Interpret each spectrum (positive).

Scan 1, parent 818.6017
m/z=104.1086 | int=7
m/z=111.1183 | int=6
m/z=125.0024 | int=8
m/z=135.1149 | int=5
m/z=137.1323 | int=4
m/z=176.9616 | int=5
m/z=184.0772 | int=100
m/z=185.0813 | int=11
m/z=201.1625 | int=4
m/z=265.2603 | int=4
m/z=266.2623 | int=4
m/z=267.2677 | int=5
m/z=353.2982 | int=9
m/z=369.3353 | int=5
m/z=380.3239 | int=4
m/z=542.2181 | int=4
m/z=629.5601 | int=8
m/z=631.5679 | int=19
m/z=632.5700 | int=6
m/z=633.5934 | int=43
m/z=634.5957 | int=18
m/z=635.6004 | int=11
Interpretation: Ion formula probably C48H85NO7P+. Observed at 15.6 min.

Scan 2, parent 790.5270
m/z=97.0975 | int=4
m/z=121.0961 | int=6
m/z=124.9908 | int=3
m/z=135.1086 | int=4
m/z=137.1241 | int=5
m/z=184.0666 | int=16
m/z=247.2323 | int=7
m/z=265.2411 | int=11
m/z=266.2433 | int=4
m/z=267.2529 | int=6
m/z=339.2761 | int=8
m/z=340.2734 | int=6
m/z=341.2883 | int=12
m/z=352.2736 | int=12
m/z=354.2870 | int=4
m/z=421.2604 | int=5
m/z=603.5079 | int=6 | label=C35H72O5P+
m/z=604.5205 | int=4
m/z=605.5245 | int=100 | label=C35H74O5P+
m/z=605.6570 | int=3
m/z=606.5294 | int=42
m/z=607.5268 | int=11
Interpretation: C41H77NO11P+; most likely C41H76NO11P as [M+H]+. No structure assigned. (p = 0.73). Observed at 18.3 min.

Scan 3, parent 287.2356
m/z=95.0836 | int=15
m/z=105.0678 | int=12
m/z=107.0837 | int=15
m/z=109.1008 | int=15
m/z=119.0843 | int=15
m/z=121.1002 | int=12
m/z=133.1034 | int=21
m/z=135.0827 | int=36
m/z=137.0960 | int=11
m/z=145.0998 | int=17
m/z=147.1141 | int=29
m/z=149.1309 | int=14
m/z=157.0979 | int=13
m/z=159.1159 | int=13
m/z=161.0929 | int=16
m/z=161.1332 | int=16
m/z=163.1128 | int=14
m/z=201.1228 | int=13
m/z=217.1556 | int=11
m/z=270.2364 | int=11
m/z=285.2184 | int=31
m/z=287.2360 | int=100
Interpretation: The ion is C20H31O+. Observed at 18.8 min.

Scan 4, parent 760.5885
m/z=51.9324 | int=3
m/z=110.0665 | int=4
m/z=124.9958 | int=8
m/z=184.0720 | int=100 | label=C5H15NO4P+
m/z=185.0733 | int=8
m/z=186.0824 | int=3
m/z=247.2384 | int=4
m/z=322.3405 | int=3
m/z=335.3329 | int=4
m/z=336.3156 | int=3
m/z=339.2897 | int=19 | label=C21H39O3+
m/z=340.2928 | int=6
m/z=367.3150 | int=5
m/z=367.3520 | int=4
m/z=377.2491 | int=3
m/z=404.9305 | int=3
m/z=577.5169 | int=13 | label=C37H69O4+
m/z=578.5359 | int=4
m/z=617.5991 | int=4
m/z=620.5846 | int=5
m/z=758.5625 | int=6
m/z=760.5886 | int=4 | label=C42H83NO8P+ (precursor)
Interpretation: A weak lead: PC 34:1, C42H82NO8P, [M+H]+. (p = 0.65). Observed at 18.8 min.

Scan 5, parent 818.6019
m/z=95.0872 | int=3
m/z=97.1023 | int=3
m/z=109.1042 | int=3
m/z=111.0836 | int=3
m/z=125.0041 | int=3
m/z=135.1140 | int=3
m/z=155.0142 | int=3
m/z=184.0757 | int=100 | label=C12H10NO+
m/z=185.0785 | int=10
m/z=293.2877 | int=3
m/z=294.2903 | int=3
m/z=339.2965 | int=3
m/z=341.3088 | int=3
m/z=352.2887 | int=6
m/z=369.3390 | int=5
m/z=629.5745 | int=3
m/z=630.5668 | int=2
m/z=631.5771 | int=10
m/z=632.5819 | int=7
m/z=633.5909 | int=46
m/z=634.5939 | int=20
m/z=635.6069 | int=4
Interpretation: Ion formula probably C48H85NO7P+. Likely class: Glycerophospholipids. (p = 0.54). Observed at 19.0 min.

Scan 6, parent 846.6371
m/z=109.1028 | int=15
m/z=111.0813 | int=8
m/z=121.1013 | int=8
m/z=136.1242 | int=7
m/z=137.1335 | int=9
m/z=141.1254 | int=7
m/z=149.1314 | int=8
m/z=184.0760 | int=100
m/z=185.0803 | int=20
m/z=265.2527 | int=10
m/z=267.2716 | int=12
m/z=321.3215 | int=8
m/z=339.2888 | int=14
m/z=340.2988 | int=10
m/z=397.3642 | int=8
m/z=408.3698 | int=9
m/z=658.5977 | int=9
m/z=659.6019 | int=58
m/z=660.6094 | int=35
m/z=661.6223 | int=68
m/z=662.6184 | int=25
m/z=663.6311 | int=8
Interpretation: Fragments with one fitting formula: 137.1335 C10H17+, 121.1013 C9H13+, 111.0813 C7H11O+. Observed at 19.0 min.

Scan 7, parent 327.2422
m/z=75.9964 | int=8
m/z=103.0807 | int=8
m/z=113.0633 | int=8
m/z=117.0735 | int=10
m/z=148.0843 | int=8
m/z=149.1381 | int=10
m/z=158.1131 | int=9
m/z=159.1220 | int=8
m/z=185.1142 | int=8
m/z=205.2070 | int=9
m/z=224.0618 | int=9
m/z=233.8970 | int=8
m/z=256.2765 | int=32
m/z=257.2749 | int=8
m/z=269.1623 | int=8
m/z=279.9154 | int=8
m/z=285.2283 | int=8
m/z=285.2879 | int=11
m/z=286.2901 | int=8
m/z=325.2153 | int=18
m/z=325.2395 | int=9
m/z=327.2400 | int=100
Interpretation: Fragments with one fitting formula: 149.1381 C5H17N4O+. Observed at 19.1 min.

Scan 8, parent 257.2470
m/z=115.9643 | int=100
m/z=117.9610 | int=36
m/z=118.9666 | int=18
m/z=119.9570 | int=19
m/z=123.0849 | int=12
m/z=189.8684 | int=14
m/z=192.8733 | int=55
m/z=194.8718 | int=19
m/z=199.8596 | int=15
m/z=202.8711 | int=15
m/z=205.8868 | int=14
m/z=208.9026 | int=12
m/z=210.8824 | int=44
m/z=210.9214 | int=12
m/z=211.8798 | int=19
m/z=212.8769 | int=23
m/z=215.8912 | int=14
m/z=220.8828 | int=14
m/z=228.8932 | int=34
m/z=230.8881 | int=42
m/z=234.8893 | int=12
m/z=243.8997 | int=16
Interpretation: Ion formula probably C16H33O2+. Much of the strong signal is not assigned to this ion. Observed at 19.6 min.

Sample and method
MS platform: maXis
Study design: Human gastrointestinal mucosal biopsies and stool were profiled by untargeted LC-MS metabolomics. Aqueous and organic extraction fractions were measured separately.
Run type: blank
Method: aqueous extract, maXis
Data set: Human dataset
